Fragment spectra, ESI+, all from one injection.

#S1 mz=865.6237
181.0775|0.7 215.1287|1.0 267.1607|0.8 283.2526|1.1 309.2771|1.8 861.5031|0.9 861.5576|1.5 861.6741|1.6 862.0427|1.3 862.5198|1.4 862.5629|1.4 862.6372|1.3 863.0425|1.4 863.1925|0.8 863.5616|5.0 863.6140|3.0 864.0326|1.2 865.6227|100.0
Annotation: Ion formula probably C44H90NaO14+. This ion alone may not settle the call. Retention 8.2 min.

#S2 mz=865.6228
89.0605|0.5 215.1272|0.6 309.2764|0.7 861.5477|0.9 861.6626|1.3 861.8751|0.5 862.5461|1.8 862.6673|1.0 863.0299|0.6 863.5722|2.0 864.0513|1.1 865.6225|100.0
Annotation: Ion formula probably C44H90NaO14+. This ion alone may not settle the call. Retention 8.2 min.

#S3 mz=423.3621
95.0860|21.2 [C7H11+] 107.0834|10.6 109.1001|20.6 [C8H13+] 121.1013|37.7 [C9H13+] 123.1159|12.6 [C9H15+] 133.1033|16.6 135.1145|21.7 147.1138|11.2 161.1299|11.2 189.1606|11.7 205.1553|14.7 205.1931|14.1 [C15H25+] 219.1720|25.7 259.2050|14.7 [C18H27O+ (loss of C12H20)] 327.2670|100.0 [C23H35O+ (loss of C7H12)] 328.2702|18.1 339.2658|20.4 [C24H35O+ (loss of C6H12)] 423.3613|92.1
Annotation: Ion C30H47O+, likely [M+H]+ of C30H46O; structure open. Retention 8.2 min.

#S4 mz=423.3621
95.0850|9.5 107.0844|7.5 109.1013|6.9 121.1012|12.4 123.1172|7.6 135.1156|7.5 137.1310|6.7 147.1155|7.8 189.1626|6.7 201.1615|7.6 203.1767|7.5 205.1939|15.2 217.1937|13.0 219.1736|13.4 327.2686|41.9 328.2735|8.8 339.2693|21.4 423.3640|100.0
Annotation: Small ions: 147.1155 C11H15+, 135.1156 C10H15+, 121.1012 C9H13+, 109.1013 C8H13+, 107.0844 C8H11+, 95.0850 C7H11+. Retention 8.2 min.

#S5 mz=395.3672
81.0697|5.2 [C6H9+] 85.1021|3.3 95.0844|3.7 [C7H11+] 109.1008|11.6 [C8H13+] 117.0673|2.9 131.0849|4.5 [C10H11+] 133.1003|6.0 [C10H13+] 145.1005|19.5 [C11H13+] 159.1159|12.7 [C12H15+] 161.1338|2.9 173.1308|4.7 [C13H17+] 187.1473|3.2 [C14H19+] 201.1629|4.4 [C15H21+ (loss of C14H26)] 213.1599|3.4 227.1792|3.7 [C17H23+ (loss of C12H24)] 255.2098|4.0 [C19H27+ (loss of C10H20)] 275.2721|3.0 [C20H35+ (loss of C9H12)] 395.3672|100.0 [C29H47+ precursor]
Annotation: Ion formula probably C29H47+. Retention 8.2 min.
Ranked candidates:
  Ikshusterol, CCC(CCC(C)C1CCC2C3C(O)C=C4CC(O)CCC4(C)C3CCC12C)C(C)C as [M+H-2H2O]+: 19%
  Stigmast-4-ene-3,6-diol, CCC(CCC(C)C1CCC2C3CC(O)C4=CC(O)CCC4(C)C3CCC12C)C(C)C as [M+H-2H2O]+: 4%
  CCC(CCC(C)C1CCC2C3C=CC4=CC=CCC4(C)C3CCC12C)C(C)C as [M+H]+: 4%
  not listed: 73%

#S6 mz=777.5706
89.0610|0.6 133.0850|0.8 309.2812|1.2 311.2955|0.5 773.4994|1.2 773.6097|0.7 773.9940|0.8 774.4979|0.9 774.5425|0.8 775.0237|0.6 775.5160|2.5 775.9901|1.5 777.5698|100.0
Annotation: The ion is C40H82NaO12+. This ion alone may not settle the call. Retention 8.2 min.

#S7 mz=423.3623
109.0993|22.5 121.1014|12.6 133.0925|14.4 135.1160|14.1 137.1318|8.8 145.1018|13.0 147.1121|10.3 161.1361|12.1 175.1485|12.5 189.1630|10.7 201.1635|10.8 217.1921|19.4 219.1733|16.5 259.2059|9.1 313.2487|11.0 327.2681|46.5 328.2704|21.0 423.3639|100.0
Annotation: Small ions: 147.1121 C6H15N2O2+, 137.1318 C10H17+, 135.1160 C10H15+. Retention 8.2 min.

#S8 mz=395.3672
81.0695|6.2 [C6H9+] 83.0856|2.3 [C6H11+] 85.1005|2.3 [C6H13+] 97.1005|2.7 [C7H13+] 109.1013|4.0 [C8H13+] 111.1171|2.9 [C8H15+] 119.0853|2.3 [C9H11+] 131.0855|2.6 [C10H11+] 133.1003|6.9 [C10H13+] 145.1006|10.9 [C11H13+] 147.1164|5.5 [C11H15+] 157.0987|3.1 159.1156|10.9 [C12H15+] 173.1310|4.0 [C13H17+] 201.1630|2.4 [C15H21+ (loss of C14H26)] 241.1958|3.3 255.2100|2.6 [C19H27+ (loss of C10H20)] 395.3667|100.0 [C29H47+ precursor]
Annotation: Ion formula probably C29H47+. Likely class: Steroids and steroid derivatives. Retention 8.2 min.
Ranked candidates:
  Ikshusterol, CCC(CCC(C)C1CCC2C3C(O)C=C4CC(O)CCC4(C)C3CCC12C)C(C)C as [M+H-2H2O]+: 19%
  Stigmast-4-ene-3,6-diol, CCC(CCC(C)C1CCC2C3CC(O)C4=CC(O)CCC4(C)C3CCC12C)C(C)C as [M+H-2H2O]+: 4%
  CCC(CCC(C)C1CCC2C3C=CC4=CC=CCC4(C)C3CCC12C)C(C)C as [M+H]+: 4%
  not listed: 73%

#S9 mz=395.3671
81.0698|5.3 [C6H9+] 85.1005|2.5 [C6H13+] 95.0847|3.7 [C7H11+] 111.1154|2.0 [C8H15+] 131.0844|2.9 [C10H11+] 133.0998|6.0 [C10H13+] 145.1007|11.6 [C11H13+] 147.1170|4.9 [C11H15+] 157.1006|3.1 [C12H13+] 159.1164|10.7 [C12H15+] 161.1315|2.5 [C12H17+] 173.1309|4.7 [C13H17+] 187.1469|2.3 [C14H19+] 199.1460|2.3 213.1620|2.4 [C16H21+ (loss of C13H26)] 241.1949|2.7 [C18H25+ (loss of C11H22)] 275.2717|3.4 [C20H35+ (loss of C9H12)] 395.3670|100.0 [C29H47+ precursor]
Annotation: Ion formula probably C29H47+. Retention 8.2 min.
Ranked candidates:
  Ikshusterol, CCC(CCC(C)C1CCC2C3C(O)C=C4CC(O)CCC4(C)C3CCC12C)C(C)C as [M+H-2H2O]+: 19%
  Stigmast-4-ene-3,6-diol, CCC(CCC(C)C1CCC2C3CC(O)C4=CC(O)CCC4(C)C3CCC12C)C(C)C as [M+H-2H2O]+: 4%
  CCC(CCC(C)C1CCC2C3C=CC4=CC=CCC4(C)C3CCC12C)C(C)C as [M+H]+: 4%
  not listed: 73%

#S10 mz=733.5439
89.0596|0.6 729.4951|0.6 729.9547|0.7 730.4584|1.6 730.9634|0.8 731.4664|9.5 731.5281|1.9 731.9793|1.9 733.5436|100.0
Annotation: Ion formula probably C38H78NaO11+. This ion alone may not settle the call. Retention 8.2 min.

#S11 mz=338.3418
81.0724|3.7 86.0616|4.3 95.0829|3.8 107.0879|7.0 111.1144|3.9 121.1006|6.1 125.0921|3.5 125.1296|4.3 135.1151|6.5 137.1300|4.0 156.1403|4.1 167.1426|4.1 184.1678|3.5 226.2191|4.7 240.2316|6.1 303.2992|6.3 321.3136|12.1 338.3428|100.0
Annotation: Neutral losses: NH3 to 321.3136. Small ions: 167.1426 C11H19O+, 121.1006 C9H13+. Retention 8.2 min.

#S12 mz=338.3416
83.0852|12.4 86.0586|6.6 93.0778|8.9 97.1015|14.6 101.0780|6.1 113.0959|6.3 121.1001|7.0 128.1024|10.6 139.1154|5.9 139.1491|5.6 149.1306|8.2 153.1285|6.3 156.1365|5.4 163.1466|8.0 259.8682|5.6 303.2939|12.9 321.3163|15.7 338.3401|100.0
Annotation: The ion is C22H44NO+. Retention 8.3 min.

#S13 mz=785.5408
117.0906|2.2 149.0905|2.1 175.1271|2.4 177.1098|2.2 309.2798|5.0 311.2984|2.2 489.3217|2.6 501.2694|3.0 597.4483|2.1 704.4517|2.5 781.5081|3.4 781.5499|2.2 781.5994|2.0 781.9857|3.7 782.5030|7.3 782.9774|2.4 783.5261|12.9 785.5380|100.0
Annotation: Small ions: 117.0906 C6H13O2+. Retention 8.3 min.

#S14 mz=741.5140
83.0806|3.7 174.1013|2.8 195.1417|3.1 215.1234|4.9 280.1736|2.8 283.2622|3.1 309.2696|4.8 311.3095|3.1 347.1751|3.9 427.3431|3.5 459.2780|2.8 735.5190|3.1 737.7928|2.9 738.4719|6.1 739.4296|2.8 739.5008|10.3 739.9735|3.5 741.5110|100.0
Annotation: Small ions: 174.1013 C10H12N3+. Retention 8.3 min.

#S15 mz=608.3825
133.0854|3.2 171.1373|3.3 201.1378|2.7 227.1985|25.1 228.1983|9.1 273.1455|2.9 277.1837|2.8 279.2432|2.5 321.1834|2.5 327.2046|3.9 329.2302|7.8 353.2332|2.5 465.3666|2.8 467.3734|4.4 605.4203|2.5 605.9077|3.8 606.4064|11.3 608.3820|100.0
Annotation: Small ions: 171.1373 C10H19O2+, 133.0854 C6H13O3+. Retention 8.4 min.
